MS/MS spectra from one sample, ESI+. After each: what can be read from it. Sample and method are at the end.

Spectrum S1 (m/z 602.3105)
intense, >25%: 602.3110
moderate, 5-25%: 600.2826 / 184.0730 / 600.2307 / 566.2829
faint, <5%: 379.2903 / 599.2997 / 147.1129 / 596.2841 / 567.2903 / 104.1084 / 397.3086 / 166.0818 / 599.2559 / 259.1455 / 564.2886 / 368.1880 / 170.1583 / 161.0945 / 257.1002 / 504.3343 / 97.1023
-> Losses from the precursor: H3PO4 to 504.3343. Fragments with one fitting formula: 104.1084 C5H14NO+, 97.1023 C7H13+. Often a marker: 104.1084 (choline); isomers are possible. Formula: undetermined. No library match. It comes off at 296 s.

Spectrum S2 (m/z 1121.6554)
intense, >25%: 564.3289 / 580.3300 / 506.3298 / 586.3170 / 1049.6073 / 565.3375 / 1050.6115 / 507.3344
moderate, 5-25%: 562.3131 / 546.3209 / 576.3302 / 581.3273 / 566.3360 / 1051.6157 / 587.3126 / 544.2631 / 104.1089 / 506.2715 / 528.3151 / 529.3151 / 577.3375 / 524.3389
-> Tentative composition C58H102KN2O12S2+. This ion alone may not settle the call. Some main peaks are unassigned, so the spectrum may be mixed. It comes off at 327 s.

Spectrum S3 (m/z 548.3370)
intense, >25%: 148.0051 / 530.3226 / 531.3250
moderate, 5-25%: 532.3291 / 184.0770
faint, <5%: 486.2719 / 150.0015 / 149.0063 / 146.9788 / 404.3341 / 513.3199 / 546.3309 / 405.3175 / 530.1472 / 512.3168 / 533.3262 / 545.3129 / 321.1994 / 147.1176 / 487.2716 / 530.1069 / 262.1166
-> Tentative composition C27H51NO8P+. This scan alone may not settle the call. Some main peaks are unassigned, so the spectrum may be mixed. It comes off at 370 s.

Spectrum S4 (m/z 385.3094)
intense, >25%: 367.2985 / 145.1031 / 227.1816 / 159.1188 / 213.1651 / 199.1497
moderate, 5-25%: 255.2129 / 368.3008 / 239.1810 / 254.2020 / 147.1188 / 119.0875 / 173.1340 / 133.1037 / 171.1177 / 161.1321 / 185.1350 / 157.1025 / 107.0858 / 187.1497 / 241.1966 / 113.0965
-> The ion is C26H41O2+. This scan alone may not settle the call. It comes off at 342 s.
Annotated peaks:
  107.0858 C8H11+
  113.0965 C7H13O+
  161.1321 C12H17+
  171.1177 C13H15+
  187.1497 C14H19+ loss of C12H22O2
  199.1497 C15H19+ loss of C11H22O2
  213.1651 C16H21+ loss of C10H20O2
  239.1810 C18H23+ loss of C8H18O2
  241.1966 C18H25+ loss of C8H16O2
  367.2985 C26H39O+ loss of H2O

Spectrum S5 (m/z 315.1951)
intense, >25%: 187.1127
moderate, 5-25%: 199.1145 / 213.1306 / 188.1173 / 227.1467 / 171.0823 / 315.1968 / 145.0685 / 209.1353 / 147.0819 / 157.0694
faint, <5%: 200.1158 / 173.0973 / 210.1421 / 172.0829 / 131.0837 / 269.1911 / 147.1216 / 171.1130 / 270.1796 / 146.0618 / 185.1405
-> Tentative composition C18H28NaO3+. This ion alone may not settle the call. It comes off at 351 s.
Annotated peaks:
  173.0973 C12H13O+ loss of C6H15NaO2
  187.1127 C13H15O+ loss of C5H13NaO2

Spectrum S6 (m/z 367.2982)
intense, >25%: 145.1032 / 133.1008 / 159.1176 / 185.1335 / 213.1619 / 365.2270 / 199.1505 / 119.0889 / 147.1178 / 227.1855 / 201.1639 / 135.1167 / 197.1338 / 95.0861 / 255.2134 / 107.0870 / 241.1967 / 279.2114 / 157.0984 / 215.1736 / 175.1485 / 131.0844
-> Tentative composition C21H39N2O3+. May be an in-source fragment. It comes off at 343 s.
Annotated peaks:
  95.0861 C7H11+
  131.0844 C10H11+
  133.1008 C10H13+
  135.1167 C10H15+
  147.1178 C11H15+
  157.0984 C7H13N2O2+
  159.1176 C12H15+
  175.1485 C13H19+ loss of C8H20N2O3
  185.1335 C14H17+ loss of C7H22N2O3
  197.1338 C15H17+ loss of C6H22N2O3
  201.1639 C15H21+ loss of C6H18N2O3
  215.1736 C11H23N2O2+ loss of C10H16O
  241.1967 C18H25+ loss of C3H14N2O3

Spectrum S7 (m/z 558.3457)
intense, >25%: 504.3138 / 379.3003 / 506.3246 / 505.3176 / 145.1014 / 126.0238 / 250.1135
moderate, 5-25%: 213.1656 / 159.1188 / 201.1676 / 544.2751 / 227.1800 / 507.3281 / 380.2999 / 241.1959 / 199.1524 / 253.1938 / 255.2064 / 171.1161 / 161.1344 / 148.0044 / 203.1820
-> Tentatively CC(CCCC(C)C1CCC2C3C(O)CC4CC(O)CCC4(C)C3CC(O)C12C)C(=O)NCCS(=O)(=O)O or a related isomer (C29H51NO7S, [M+H]+). Likely class: Steroids and steroid derivatives. It comes off at 323 s.
Possible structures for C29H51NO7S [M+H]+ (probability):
  CC(CCCC(C)C1CCC2C3C(O)CC4CC(O)CCC4(C)C3CC(O)C12C)C(=O)NCCS(=O)(=O)O 40%
  CC(CCCC(C)C1CCC2C3C(O)CC4CC(O)CC(O)C4(C)C3CCC12C)C(=O)NCCS(=O)(=O)O 6%
  not listed 54%
Annotated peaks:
  145.1014 C11H13+
  159.1188 C9H19S+
  161.1344 C9H21S+
  171.1161 C13H15+
  199.1524 C12H23S+
  201.1676 C12H25S+
  203.1820 C12H27S+
  213.1656 C13H25S+
  227.1800 C17H23+
  253.1938 C19H25+
  504.3138 C29H46NO4S+ loss of 3 H2O

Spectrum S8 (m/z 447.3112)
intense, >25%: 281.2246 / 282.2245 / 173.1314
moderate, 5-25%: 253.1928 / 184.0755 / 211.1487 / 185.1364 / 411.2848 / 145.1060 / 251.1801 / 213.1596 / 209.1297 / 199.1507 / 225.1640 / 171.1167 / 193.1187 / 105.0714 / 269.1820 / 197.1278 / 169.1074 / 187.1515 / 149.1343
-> The ion is C27H43O5+. This scan alone may not settle the call. It comes off at 296 s.

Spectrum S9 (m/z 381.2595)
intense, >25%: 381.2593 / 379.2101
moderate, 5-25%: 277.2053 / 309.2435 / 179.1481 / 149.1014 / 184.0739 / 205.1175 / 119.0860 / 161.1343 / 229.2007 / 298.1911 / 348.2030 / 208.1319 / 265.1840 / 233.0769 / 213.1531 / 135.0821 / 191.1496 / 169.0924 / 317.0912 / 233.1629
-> Tentative composition C20H38NaO5+. This ion alone may not settle the call. It comes off at 312 s.

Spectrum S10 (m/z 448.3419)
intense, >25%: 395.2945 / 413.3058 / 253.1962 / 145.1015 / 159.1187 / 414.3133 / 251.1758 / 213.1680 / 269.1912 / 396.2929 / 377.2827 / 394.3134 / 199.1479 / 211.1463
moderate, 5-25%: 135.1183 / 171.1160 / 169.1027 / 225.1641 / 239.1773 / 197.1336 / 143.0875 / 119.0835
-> Tentative composition C27H46NO4+. Likely class: Steroids and steroid derivatives. It comes off at 300 s.
Annotated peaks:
  145.1015 C11H13+
  171.1160 C13H15+
  197.1336 C15H17+
  199.1479 C15H19+
  211.1463 C16H19+
  225.1641 C17H21+
  239.1773 C18H23+
  377.2827 C27H37O+ loss of H9NO3
  394.3134 C27H40NO+ loss of 3 H2O
  395.2945 C27H39O2+ loss of 2 H2O + NH3
  396.2929 C26H38NO2+ loss of CH8O2
  413.3058 C27H41O3+ loss of H2O + NH3

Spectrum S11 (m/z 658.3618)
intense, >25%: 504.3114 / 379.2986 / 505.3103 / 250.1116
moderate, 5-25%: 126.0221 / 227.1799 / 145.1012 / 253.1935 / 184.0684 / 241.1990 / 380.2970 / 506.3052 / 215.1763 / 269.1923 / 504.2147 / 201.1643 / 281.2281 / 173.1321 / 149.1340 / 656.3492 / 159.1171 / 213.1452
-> Tentative composition C35H54NaO10+. What was isolated is the M+1 isotope of that ion. It comes off at 312 s.

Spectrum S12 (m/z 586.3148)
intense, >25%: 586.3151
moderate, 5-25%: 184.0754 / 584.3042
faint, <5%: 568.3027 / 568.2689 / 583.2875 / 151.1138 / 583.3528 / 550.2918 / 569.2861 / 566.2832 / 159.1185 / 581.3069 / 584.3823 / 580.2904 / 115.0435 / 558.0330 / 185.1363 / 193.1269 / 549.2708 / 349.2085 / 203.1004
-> Losses from the precursor: NH3 to 569.2861, H2O to 568.3027, 2 H2O to 550.2918. Ranked ion formulas (unconfirmed): C28H48N3O8S+ (64% of fragment height). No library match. It comes off at 330 s.

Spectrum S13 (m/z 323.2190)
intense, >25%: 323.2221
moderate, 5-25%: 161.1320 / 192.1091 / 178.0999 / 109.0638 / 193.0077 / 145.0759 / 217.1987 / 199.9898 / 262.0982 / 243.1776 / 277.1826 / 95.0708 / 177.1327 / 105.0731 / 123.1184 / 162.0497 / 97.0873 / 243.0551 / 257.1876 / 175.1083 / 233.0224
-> Tentative composition C19H31O4+. This scan alone may not settle the call. It comes off at 344 s.

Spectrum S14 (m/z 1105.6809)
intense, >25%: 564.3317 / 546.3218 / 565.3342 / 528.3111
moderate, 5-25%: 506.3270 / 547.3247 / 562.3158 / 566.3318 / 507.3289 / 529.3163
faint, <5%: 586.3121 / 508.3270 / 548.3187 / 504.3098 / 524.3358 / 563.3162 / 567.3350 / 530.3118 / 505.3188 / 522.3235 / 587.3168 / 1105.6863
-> Tentative composition C58H102N2NaO12S2+. Some main peaks are unassigned, so the spectrum may be mixed. It comes off at 321 s.

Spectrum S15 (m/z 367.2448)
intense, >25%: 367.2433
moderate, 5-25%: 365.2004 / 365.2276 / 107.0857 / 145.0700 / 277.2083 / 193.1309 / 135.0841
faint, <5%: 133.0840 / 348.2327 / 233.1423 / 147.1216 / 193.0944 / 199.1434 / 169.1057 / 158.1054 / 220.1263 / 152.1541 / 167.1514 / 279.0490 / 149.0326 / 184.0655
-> Tentative composition C19H36NaO5+. This ion alone may not settle the call. It comes off at 304 s.

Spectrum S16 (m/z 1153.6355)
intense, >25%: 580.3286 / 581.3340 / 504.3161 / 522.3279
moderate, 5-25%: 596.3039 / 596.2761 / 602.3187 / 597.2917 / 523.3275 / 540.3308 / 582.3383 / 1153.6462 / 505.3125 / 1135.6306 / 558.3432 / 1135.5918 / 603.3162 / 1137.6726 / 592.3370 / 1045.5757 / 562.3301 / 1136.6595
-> Tentative composition C58H102KN2O14S2+. This ion alone may not settle the call. Some main peaks are unassigned, so the spectrum may be mixed. It comes off at 294 s.

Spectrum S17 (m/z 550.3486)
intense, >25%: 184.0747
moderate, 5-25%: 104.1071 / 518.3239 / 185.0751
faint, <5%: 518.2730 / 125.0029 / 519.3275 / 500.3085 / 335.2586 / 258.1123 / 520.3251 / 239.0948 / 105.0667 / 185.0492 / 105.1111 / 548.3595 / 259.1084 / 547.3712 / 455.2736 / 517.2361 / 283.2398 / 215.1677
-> Probably PC 19:1, C27H52NO8P, as [M+H]+. It comes off at 331 s.
Annotated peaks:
  104.1071 C5H14NO+
  518.3239 C26H49NO7P+ loss of CH4O

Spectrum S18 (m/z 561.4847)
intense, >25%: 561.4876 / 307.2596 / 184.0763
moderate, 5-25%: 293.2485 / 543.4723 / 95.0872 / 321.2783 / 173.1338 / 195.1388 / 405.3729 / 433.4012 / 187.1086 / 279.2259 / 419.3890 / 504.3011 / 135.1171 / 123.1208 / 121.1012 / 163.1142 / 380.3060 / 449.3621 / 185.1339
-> Losses from the precursor: H2O to 543.4723. Fragments with one fitting formula: 135.1171 C10H15+, 121.1012 C9H13+. Formula: undetermined. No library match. It comes off at 377 s.

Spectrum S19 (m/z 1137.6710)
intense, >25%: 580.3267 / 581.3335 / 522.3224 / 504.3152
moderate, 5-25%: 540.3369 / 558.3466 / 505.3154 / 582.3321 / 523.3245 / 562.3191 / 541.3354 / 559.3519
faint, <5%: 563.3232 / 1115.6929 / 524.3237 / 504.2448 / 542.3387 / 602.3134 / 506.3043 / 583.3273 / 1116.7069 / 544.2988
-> Tentative composition C58H102N2NaO14S2+. Some main peaks are unassigned, so the spectrum may be mixed. It comes off at 279 s.

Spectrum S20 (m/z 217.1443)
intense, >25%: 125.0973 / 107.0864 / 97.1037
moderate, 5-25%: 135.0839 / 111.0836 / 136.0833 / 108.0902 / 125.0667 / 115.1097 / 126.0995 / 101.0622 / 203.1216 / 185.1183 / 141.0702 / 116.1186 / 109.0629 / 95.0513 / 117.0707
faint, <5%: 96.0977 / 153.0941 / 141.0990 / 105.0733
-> Tentative composition C11H21O4+. It comes off at 303 s.
Annotated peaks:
  107.0864 C8H11+ loss of C3H10O4
  117.0707 C9H9+ loss of C2H12O4
  125.0973 C8H13O+ loss of C3H8O3
  185.1183 C10H17O3+ loss of CH4O

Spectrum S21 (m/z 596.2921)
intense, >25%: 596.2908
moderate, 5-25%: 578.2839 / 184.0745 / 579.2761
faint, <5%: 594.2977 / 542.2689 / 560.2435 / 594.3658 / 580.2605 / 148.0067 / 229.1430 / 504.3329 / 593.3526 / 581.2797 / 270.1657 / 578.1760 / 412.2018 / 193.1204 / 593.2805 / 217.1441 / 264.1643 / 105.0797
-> Losses from the precursor: H2O to 578.2839. Formula: undetermined. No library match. It comes off at 284 s.

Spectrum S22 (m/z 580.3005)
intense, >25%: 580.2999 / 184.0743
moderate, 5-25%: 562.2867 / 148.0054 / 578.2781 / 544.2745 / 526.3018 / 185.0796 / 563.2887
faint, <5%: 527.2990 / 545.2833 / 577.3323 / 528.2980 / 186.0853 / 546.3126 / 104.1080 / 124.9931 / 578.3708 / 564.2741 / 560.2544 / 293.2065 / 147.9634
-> Losses from the precursor: H2O to 562.2867. Fragments with one fitting formula: 104.1080 C5H14NO+. Formula: undetermined. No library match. It comes off at 323 s.

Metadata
Source given for the study: animalia
Instrument: maXis
Preparation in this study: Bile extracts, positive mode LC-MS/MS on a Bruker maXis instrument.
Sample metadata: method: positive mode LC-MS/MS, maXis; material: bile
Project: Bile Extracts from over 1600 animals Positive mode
